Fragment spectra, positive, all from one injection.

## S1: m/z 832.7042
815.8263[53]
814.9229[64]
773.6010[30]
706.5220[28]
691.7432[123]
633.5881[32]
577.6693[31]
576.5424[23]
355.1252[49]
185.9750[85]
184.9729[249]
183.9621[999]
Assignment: Ion formula probably C48H97NO7P+. The selected precursor is its M+2 isotope peak. Elutes at 68.5 min.

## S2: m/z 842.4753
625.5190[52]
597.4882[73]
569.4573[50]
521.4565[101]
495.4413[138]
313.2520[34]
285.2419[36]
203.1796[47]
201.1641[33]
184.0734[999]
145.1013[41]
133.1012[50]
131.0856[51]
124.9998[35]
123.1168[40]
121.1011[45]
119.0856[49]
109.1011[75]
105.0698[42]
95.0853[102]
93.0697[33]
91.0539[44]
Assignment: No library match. No confident formula. Low-mass fragments fit 133.1012 C10H13+, 131.0856 C10H11+, 109.1011 C8H13+, 95.0853 C7H11+. Elutes at 68.6 min.

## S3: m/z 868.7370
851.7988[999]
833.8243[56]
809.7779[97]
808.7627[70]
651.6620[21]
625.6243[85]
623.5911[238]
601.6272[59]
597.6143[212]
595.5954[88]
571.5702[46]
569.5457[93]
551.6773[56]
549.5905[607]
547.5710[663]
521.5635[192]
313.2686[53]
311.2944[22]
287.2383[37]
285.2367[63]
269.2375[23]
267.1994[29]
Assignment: Ion formula probably C55H98NO6+. Elutes at 68.8 min.

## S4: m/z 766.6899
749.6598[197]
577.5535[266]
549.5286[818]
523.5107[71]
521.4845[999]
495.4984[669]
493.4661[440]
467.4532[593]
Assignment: Ion formula probably C47H92NO6+. Elutes at 68.6 min.

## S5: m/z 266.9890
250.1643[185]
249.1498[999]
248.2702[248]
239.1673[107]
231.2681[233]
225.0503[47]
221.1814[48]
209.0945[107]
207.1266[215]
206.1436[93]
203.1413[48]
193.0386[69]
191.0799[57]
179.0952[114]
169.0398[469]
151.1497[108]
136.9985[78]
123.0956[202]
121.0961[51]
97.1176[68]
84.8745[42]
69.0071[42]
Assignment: Likely inorganic or metal-containing ion. This scan alone may not settle the call. Elutes at 68.5 min.

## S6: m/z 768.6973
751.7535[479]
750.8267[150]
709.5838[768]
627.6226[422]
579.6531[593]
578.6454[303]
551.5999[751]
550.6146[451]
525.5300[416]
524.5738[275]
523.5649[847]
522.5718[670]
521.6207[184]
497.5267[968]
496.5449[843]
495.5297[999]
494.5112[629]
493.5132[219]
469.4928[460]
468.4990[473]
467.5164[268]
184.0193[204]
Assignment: Composition C47H92NO6+; not identified further. The selected precursor is its M+2 isotope peak. Elutes at 68.7 min.

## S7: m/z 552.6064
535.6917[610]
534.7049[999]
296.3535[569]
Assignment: Likely inorganic or metal-containing ion. Elutes at 68.8 min.

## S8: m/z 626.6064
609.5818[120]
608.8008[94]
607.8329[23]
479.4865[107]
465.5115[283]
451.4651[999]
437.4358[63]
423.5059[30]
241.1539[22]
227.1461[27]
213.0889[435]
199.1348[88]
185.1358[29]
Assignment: Ion formula probably C39H80NO4+. This scan alone may not settle the call. Elutes at 68.8 min.

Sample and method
Organism or sample type: Homo sapiens
MS platform: LTQ Orbitrap Velos
Study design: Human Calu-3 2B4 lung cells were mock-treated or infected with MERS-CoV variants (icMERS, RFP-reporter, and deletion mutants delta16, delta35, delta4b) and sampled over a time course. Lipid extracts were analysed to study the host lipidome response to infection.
Material: Calu-3 2B4 cells
Method: lipidomics, positive mode
Time: 24 hours
Treatment: icMERS-CoV infection
Title: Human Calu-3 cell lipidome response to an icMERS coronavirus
